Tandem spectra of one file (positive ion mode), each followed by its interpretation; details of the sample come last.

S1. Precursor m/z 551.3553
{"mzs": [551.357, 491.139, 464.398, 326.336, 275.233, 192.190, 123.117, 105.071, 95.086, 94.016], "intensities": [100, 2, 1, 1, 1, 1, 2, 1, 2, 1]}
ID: The ion is C29H52NaO8+. This ion alone may not settle the call. Retention 10.7 min.

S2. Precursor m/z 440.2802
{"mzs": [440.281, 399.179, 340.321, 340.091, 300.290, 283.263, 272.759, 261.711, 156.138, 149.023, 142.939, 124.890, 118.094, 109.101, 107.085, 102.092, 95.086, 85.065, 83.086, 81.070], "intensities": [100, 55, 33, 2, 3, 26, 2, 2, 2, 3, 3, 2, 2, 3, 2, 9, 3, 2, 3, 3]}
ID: Fragments with one fitting formula: 109.101 C8H13+, 102.092 C5H12NO+, 95.086 C7H11+, 81.070 C6H9+. No formula scored well. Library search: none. Retention 10.8 min.

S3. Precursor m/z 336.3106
{"mzs": [319.294, 301.289, 175.148, 161.132, 151.096, 149.133, 147.117, 137.132, 135.117, 133.101, 133.086, 123.117, 121.101, 119.086, 114.091, 111.117, 109.101, 107.085, 107.070, 105.070, 97.101, 97.065, 95.085, 93.070, 89.060, 85.101, 83.086, 81.070], "intensities": [20, 13, 4, 6, 62, 5, 7, 5, 9, 8, 27, 12, 10, 6, 5, 8, 21, 7, 6, 5, 19, 5, 33, 7, 100, 19, 20, 29], "assignment": ["", "", "C13H19+", "C12H17+", "C6H15O4+", "C11H17+", "C11H15+", "C10H17+", "C10H15+", "C10H13+", "", "C9H15+", "C9H13+", "C9H11+", "", "C8H15+", "C8H13+", "C8H11+", "C4H11O3+", "C8H9+", "C7H13+", "C6H9O+", "C7H11+", "C7H9+", "", "C6H13+", "C6H11+", "C6H9+"]}
ID: [M+NH4]+ of C18H38O4; probably Triethylene Glycol Monododecyl Ether, CCCCCCCCCCCCOCCOCCOCCO or a near isomer. Likely class: Organooxygen compounds. Retention 10.9 min.
Structure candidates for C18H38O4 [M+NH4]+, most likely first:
- 78% Triethylene Glycol Monododecyl Ether, CCCCCCCCCCCCOCCOCCOCCO
- 3% 2-[2-[2-(3-methylundecoxy)ethoxy]ethoxy]ethanol, CCCCCCCCC(C)CCOCCOCCOCCO
- 19% other

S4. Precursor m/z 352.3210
{"mzs": [352.321, 335.295, 317.284, 299.273, 251.201, 195.174, 179.143, 173.133, 161.132, 151.148, 149.133, 147.117, 141.127, 137.132, 135.117, 133.101, 123.117, 121.101, 119.086, 111.117, 109.101, 107.086, 97.101, 95.086, 93.070, 83.086, 81.070, 79.054], "intensities": [22, 88, 15, 7, 5, 7, 7, 5, 12, 6, 7, 5, 14, 18, 11, 7, 38, 13, 6, 5, 60, 9, 15, 97, 10, 19, 100, 8], "assignment": ["C22H42NO2+ (precursor)", "C22H39O2+", "C22H37O+", "C22H35+", "C16H27O2+", "C13H23O+", "C12H19O+", "C13H17+", "C12H17+", "C11H19+", "C11H17+", "C11H15+", "C9H17O+", "C10H17+", "C10H15+", "C10H13+", "C9H15+", "C9H13+", "C9H11+", "C8H15+", "C8H13+", "C8H11+", "C7H13+", "C7H11+", "C7H9+", "C6H11+", "C6H9+", "C6H7+"]}
ID: Tentatively the lipid FA 22:3 (C22H38O2, [M+NH4]+). Retention 11.0 min.

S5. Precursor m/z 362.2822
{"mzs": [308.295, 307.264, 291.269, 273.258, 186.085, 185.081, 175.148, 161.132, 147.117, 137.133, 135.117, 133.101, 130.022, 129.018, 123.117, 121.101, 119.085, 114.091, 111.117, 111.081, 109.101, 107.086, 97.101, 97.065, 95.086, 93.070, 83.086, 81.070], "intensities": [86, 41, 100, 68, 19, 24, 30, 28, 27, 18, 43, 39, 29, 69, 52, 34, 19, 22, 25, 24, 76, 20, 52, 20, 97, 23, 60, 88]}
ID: Fragments with one fitting formula: 161.132 C12H17+, 147.117 C11H15+, 137.133 C10H17+, 135.117 C10H15+, 133.101 C10H13+, 129.018 C5H5O4+, 123.117 C9H15+, 121.101 C9H13+, 119.085 C9H11+, 114.091 C6H12NO+, 111.117 C8H15+, 111.081 C7H11O+, 109.101 C8H13+, 107.086 C8H11+, 97.101 C7H13+, 97.065 C6H9O+, 95.086 C7H11+, 93.070 C7H9+, 83.086 C6H11+, 81.070 C6H9+. No formula scored well. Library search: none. Retention 10.8 min.

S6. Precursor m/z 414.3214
{"mzs": [397.295, 291.232, 271.154, 247.206, 227.128, 209.117, 183.102, 177.112, 165.091, 147.080, 133.086, 121.065, 95.049, 93.070, 91.054, 89.060, 85.101], "intensities": [7, 6, 100, 6, 3, 15, 4, 8, 50, 7, 28, 80, 3, 9, 2, 57, 26], "assignment": ["C23H41O5+", "", "C14H23O5+", "", "", "C12H17O3+", "C10H15O3+", "", "C10H13O2+", "C10H11O+", "", "C8H9O+", "", "C7H9+", "", "", "C6H13+"]}
ID: C23H44NO5+; most likely C23H40O5 as [M+NH4]+. No structure assigned. Retention 10.7 min.
Structure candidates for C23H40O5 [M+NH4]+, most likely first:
- 30% CCCCCCC(C)(C)c1ccc(OCCOCCOCCOCCO)cc1
- 70% other

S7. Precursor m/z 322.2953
{"mzs": [305.269, 243.232, 151.097, 133.086, 107.070, 99.117, 97.101, 89.060, 85.101], "intensities": [20, 2, 68, 27, 8, 2, 2, 100, 21], "assignment": ["C17H37O4+", "", "C6H15O4+", "", "C4H11O3+", "", "", "", "C6H13+"]}
ID: [M+NH4]+ of C17H36O4; a weak lead is 2-[2-(2-undecoxyethoxy)ethoxy]ethanol, CCCCCCCCCCCOCCOCCOCCO or something close to it. Retention 10.7 min.
Structure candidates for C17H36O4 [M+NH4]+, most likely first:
- 69% 2-[2-(2-undecoxyethoxy)ethoxy]ethanol, CCCCCCCCCCCOCCOCCOCCO
- 7% 2-[2-[2-(9-methyldecoxy)ethoxy]ethoxy]ethanol, CC(C)CCCCCCCCOCCOCCOCCO
- 24% other

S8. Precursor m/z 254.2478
{"mzs": [254.248, 237.221, 219.211, 163.148, 153.127, 149.132, 142.123, 139.112, 137.132, 135.117, 128.107, 125.096, 123.117, 121.101, 114.091, 111.117, 111.080, 109.101, 107.086, 100.076, 97.101, 97.065, 95.085, 93.070, 86.060, 85.101, 83.086, 81.070], "intensities": [100, 37, 51, 14, 6, 23, 7, 8, 9, 31, 12, 12, 14, 24, 21, 15, 17, 20, 16, 19, 49, 16, 27, 14, 10, 7, 60, 29], "assignment": ["C16H32NO+ (precursor)", "C16H29O+", "C16H27+", "", "C10H17O+", "", "C8H16NO+", "C9H15O+", "C10H17+", "C10H15+", "C7H14NO+", "C8H13O+", "C9H15+", "C9H13+", "C6H12NO+", "C8H15+", "C7H11O+", "C8H13+", "C8H11+", "C5H10NO+", "C7H13+", "C6H9O+", "C7H11+", "C7H9+", "C4H8NO+", "C6H13+", "C6H11+", "C6H9+"]}
ID: C16H32NO+; most likely C16H31NO as [M+H]+. No structure assigned. Likely class: Fatty Acyls. Retention 10.8 min.

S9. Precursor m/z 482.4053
{"mzs": [465.378, 283.175, 239.150, 195.123, 177.112, 151.097, 141.164, 133.086, 117.091, 107.070, 89.060, 87.044, 85.101, 85.076], "intensities": [2, 48, 4, 3, 18, 3, 3, 63, 2, 3, 100, 2, 13, 11], "assignment": ["", "C12H27O7+", "C10H23O6+", "", "", "", "", "", "", "", "", "", "C6H13+", ""]}
ID: C25H56NO7+; most likely C25H52O7 as [M+NH4]+. No structure assigned. Retention 11.0 min.
Structure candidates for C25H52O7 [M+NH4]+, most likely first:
- 27% CCCCCCCCCCCCCOCCOCCOCCOCCOCCOCCO
- 8% CCCCCCCCCCCC(C)OCCOCCOCCOCCOCCOCCO (in silico)
- 65% other

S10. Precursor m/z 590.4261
{"mzs": [590.429, 573.400, 447.259, 335.258, 291.232, 273.221, 247.206, 235.132, 221.138, 209.117, 191.107, 177.113, 167.107, 165.091, 163.112, 149.096, 147.081, 135.081, 133.086, 131.070, 121.065, 119.085, 107.071, 93.070, 91.054, 89.060, 87.044, 85.101], "intensities": [3, 13, 8, 7, 42, 3, 25, 2, 3, 8, 3, 19, 3, 18, 5, 8, 12, 5, 72, 5, 26, 2, 3, 3, 3, 100, 14, 21], "assignment": ["C31H60NO9+ (precursor)", "C31H57O9+", "C22H39O9+", "", "C19H31O2+", "", "C17H27O+", "", "", "C12H17O3+", "", "", "", "C10H13O2+", "C11H15O+", "C10H13O+", "C10H11O+", "C9H11O+", "", "C6H11O3+", "C8H9O+", "", "", "", "", "", "C4H7O2+", "C6H13+"]}
ID: [M+NH4]+ of C31H56O9; a weak lead is CCCCCCCCCc1ccc(OCCOCCOCCOCCOCCOCCOCCOCCO)cc1 or something close to it. Retention 10.7 min.
Structure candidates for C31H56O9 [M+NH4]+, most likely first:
- 30% CCCCCCCCCc1ccc(OCCOCCOCCOCCOCCOCCOCCOCCO)cc1
- 20% CCCCCCC(C)(C)c1ccc(OCCOCCOCCOCCOCCOCCOCCOCCO)cc1
- 50% other

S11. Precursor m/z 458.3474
{"mzs": [441.321, 335.259, 315.180, 291.232, 271.154, 253.144, 247.206, 227.128, 209.117, 177.112, 165.091, 163.112, 149.096, 147.080, 135.080, 133.086, 121.065, 119.049, 107.071, 95.049, 93.070, 91.054, 89.060, 87.044, 85.101], "intensities": [26, 4, 99, 26, 5, 2, 21, 7, 25, 13, 59, 4, 7, 13, 4, 78, 91, 3, 3, 2, 10, 4, 100, 4, 29], "assignment": ["C25H45O6+", "", "C16H27O6+", "", "C14H23O5+", "", "C17H27O+", "C12H19O4+", "C12H17O3+", "", "C10H13O2+", "C11H15O+", "C10H13O+", "C10H11O+", "C9H11O+", "", "C8H9O+", "", "", "", "C7H9+", "", "", "C4H7O2+", "C6H13+"]}
ID: [M+NH4]+ of C25H44O6; a weak lead is CCCCCCCCCc1ccc(OCCOCCOCCOCCOCCO)cc1 or something close to it. Likely class: Benzene and substituted derivatives. Retention 10.7 min.
Structure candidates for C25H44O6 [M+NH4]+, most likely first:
- 28% CCCCCCC(C)(C)c1ccc(OCCOCCOCCOCCOCCO)cc1
- 14% CCCCCCCCCc1ccc(OCCOCCOCCOCCOCCO)cc1
- 58% other

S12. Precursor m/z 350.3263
{"mzs": [333.301, 151.097, 133.086, 127.148, 121.101, 113.132, 107.070, 99.117, 89.060, 87.044, 85.101, 83.086], "intensities": [23, 100, 23, 3, 2, 3, 5, 4, 73, 5, 46, 2], "assignment": ["C19H41O4+", "C6H15O4+", "", "", "", "", "C4H11O3+", "C7H15+", "", "C4H7O2+", "C6H13+", ""]}
ID: [M+NH4]+ of C19H40O4; a weak lead is 2-[2-(2-tridecoxyethoxy)ethoxy]ethanol, CCCCCCCCCCCCCOCCOCCOCCO or something close to it. Retention 10.9 min.
Structure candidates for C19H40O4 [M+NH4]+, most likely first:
- 57% 2-[2-(2-tridecoxyethoxy)ethoxy]ethanol, CCCCCCCCCCCCCOCCOCCOCCO
- 43% other

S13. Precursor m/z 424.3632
{"mzs": [407.336, 388.282, 275.091, 267.180, 257.249, 239.149, 228.022, 209.139, 199.206, 191.128, 177.113, 152.977, 151.097, 141.164, 139.149, 133.086, 129.091, 117.091, 111.116, 103.076, 101.097, 100.075, 99.117, 97.101, 95.085, 89.060, 85.101, 83.086], "intensities": [13, 5, 3, 4, 6, 25, 3, 9, 4, 12, 5, 2, 25, 19, 4, 66, 3, 15, 3, 3, 3, 3, 12, 8, 3, 93, 100, 7], "assignment": ["C22H47O6+", "", "", "C12H27O6+", "", "C10H23O6+", "", "C9H21O5+", "C13H27O+", "C9H19O4+", "", "", "C6H15O4+", "C10H21+", "", "", "", "C6H13O2+", "", "", "", "", "C7H15+", "C7H13+", "", "", "C6H13+", "C6H11+"]}
ID: [M+NH4]+ of C22H46O6; probably Laureth-5, CCCCCCCCCCCCOCCOCCOCCOCCOCCO or a near isomer. Retention 10.9 min.
Structure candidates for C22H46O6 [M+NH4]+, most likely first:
- 78% Laureth-5, CCCCCCCCCCCCOCCOCCOCCOCCOCCO
- 22% other

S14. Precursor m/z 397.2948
{"mzs": [379.315, 291.232, 271.154, 247.206, 209.118, 209.079, 183.101, 177.112, 171.063, 169.101, 165.091, 149.096, 147.081, 143.086, 135.117, 135.081, 133.086, 123.042, 121.101, 121.065, 119.049, 95.085, 93.070, 91.054, 89.060, 87.044, 85.101, 81.070], "intensities": [16, 7, 67, 6, 14, 11, 5, 9, 6, 6, 55, 7, 12, 5, 5, 6, 35, 5, 6, 100, 5, 8, 14, 5, 71, 7, 25, 8], "assignment": ["", "C19H31O2+", "C14H23O5+", "C17H27O+", "C12H17O3+", "", "C10H15O3+", "", "", "C13H13+", "C10H13O2+", "C10H13O+", "C10H11O+", "C11H11+", "C10H15+", "C9H11O+", "", "", "C9H13+", "C8H9O+", "C8H7O+", "C7H11+", "C7H9+", "C7H7+", "", "C4H7O2+", "C6H13+", "C6H9+"]}
ID: [M+H]+ of C23H40O5; a weak lead is nonoxynol 4, CCCCCCCCCc1ccc(OCCOCCOCCOCCO)cc1 or something close to it. Retention 10.8 min.
Structure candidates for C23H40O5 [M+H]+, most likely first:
- 25% CCCCCCC(C)(C)c1ccc(OCCOCCOCCOCCO)cc1
- 19% nonoxynol 4, CCCCCCCCCc1ccc(OCCOCCOCCOCCO)cc1
- 56% other

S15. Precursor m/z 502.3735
{"mzs": [485.347, 359.207, 335.257, 315.181, 291.232, 271.154, 247.206, 209.117, 191.107, 177.112, 165.091, 163.112, 149.096, 147.080, 135.080, 133.086, 121.065, 119.049, 93.070, 91.054, 89.060, 87.044, 85.101], "intensities": [25, 39, 4, 3, 36, 5, 20, 16, 3, 16, 42, 7, 10, 14, 9, 65, 60, 3, 7, 3, 100, 8, 22], "assignment": ["C27H49O7+", "C18H31O7+", "", "", "", "C14H23O5+", "C17H27O+", "C12H17O3+", "", "", "C10H13O2+", "C11H15O+", "C10H13O+", "C10H11O+", "C9H11O+", "", "C8H9O+", "", "C7H9+", "", "", "C4H7O2+", "C6H13+"]}
ID: [M+NH4]+ of C27H48O7; a weak lead is CCCCCCCCCc1ccc(OCCOCCOCCOCCOCCOCCO)cc1 or something close to it. Likely class: Benzene and substituted derivatives. Retention 10.7 min.
Structure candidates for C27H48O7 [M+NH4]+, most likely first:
- 21% CCCCCCC(C)(C)c1ccc(OCCOCCOCCOCCOCCOCCO)cc1
- 14% CCCCCCCCCc1ccc(OCCOCCOCCOCCOCCOCCO)cc1
- 65% other

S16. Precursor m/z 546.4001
{"mzs": [529.374, 403.233, 359.205, 335.258, 315.181, 291.232, 273.222, 247.206, 221.139, 211.132, 209.117, 191.107, 177.112, 165.091, 163.112, 149.096, 147.080, 135.081, 133.086, 131.070, 121.065, 119.049, 107.070, 93.070, 91.054, 89.060, 87.044, 85.101], "intensities": [19, 17, 2, 7, 3, 36, 2, 24, 3, 2, 12, 3, 19, 25, 5, 8, 13, 5, 69, 3, 40, 3, 2, 5, 2, 100, 11, 22], "assignment": ["C29H53O8+", "C20H35O8+", "", "", "", "C19H31O2+", "", "C17H27O+", "", "", "C12H17O3+", "", "", "C10H13O2+", "C11H15O+", "C10H13O+", "C10H11O+", "C9H11O+", "", "", "C8H9O+", "", "", "C7H9+", "", "", "C4H7O2+", "C6H13+"]}
ID: [M+NH4]+ of C29H52O8; a weak lead is CCCCCCCCCc1ccc(OCCOCCOCCOCCOCCOCCOCCO)cc1 or something close to it. Retention 10.7 min.
Structure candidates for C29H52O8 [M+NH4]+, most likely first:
- 22% CCCCCCCCCc1ccc(OCCOCCOCCOCCOCCOCCOCCO)cc1
- 18% CCCCCCC(C)(C)c1ccc(OCCOCCOCCOCCOCCOCCOCCO)cc1
- 60% other

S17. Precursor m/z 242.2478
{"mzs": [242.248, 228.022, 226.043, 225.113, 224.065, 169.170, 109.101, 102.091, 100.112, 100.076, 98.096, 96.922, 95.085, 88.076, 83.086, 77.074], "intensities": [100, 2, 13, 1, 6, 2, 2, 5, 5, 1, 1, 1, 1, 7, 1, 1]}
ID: C15H32NO+; most likely C15H31NO as [M+H]+. No structure assigned. Retention 10.9 min.

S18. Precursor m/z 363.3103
{"mzs": [363.309, 195.123, 177.112, 151.096, 133.086, 107.070, 97.101, 89.060, 85.101], "intensities": [6, 17, 6, 5, 34, 7, 3, 100, 16], "assignment": ["C20H43O5+ (precursor)", "C8H19O5+", "", "C6H15O4+", "", "C4H11O3+", "", "", "C6H13+"]}
ID: [M+H]+ of C20H42O5; a weak lead is 3,6,9,12-Tetraoxatetracosan-1-ol, CCCCCCCCCCCCOCCOCCOCCOCCO or something close to it. Likely class: Organooxygen compounds. Retention 10.9 min.
Structure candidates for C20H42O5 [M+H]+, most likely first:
- 30% 3,6,9,12-Tetraoxatetracosan-1-ol, CCCCCCCCCCCCOCCOCCOCCOCCO
- 3% 2-[2-[2-[2-(3-methylundecoxy)ethoxy]ethoxy]ethoxy]ethanol, CCCCCCCCC(C)CCOCCOCCOCCOCCO
- 67% other

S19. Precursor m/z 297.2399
{"mzs": [297.241, 283.030, 280.235, 279.232, 266.999, 256.264, 223.094, 151.148, 149.133, 149.096, 139.112, 127.112, 125.096, 123.117, 123.081, 121.102, 119.086, 111.117, 109.101, 107.086, 97.065, 95.086, 93.070, 87.044, 85.065, 83.086, 81.070], "intensities": [100, 17, 6, 10, 5, 13, 6, 4, 7, 5, 5, 4, 8, 8, 7, 6, 5, 4, 23, 9, 4, 25, 8, 4, 5, 7, 17], "assignment": ["C16H34NaO3+ (precursor)", "", "", "", "", "", "", "C11H19+", "C11H17+", "", "C9H15O+", "C8H15O+", "C8H13O+", "C9H15+", "", "C9H13+", "", "C8H15+", "C8H13+", "C8H11+", "C6H9O+", "C7H11+", "C7H9+", "C4H7O2+", "C5H9O+", "C6H11+", "C6H9+"]}
ID: Ion formula probably C16H34NaO3+. Retention 11.0 min.

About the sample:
Source given for the study: environmental samples
Mass spectrometer: Q Exactive
Study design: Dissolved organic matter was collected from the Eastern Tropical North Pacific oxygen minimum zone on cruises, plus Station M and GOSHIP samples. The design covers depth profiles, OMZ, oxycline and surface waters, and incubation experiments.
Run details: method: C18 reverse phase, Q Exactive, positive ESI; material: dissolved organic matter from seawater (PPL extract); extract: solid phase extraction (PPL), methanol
Study: Lab ETNP 2017 and 2018
MassIVE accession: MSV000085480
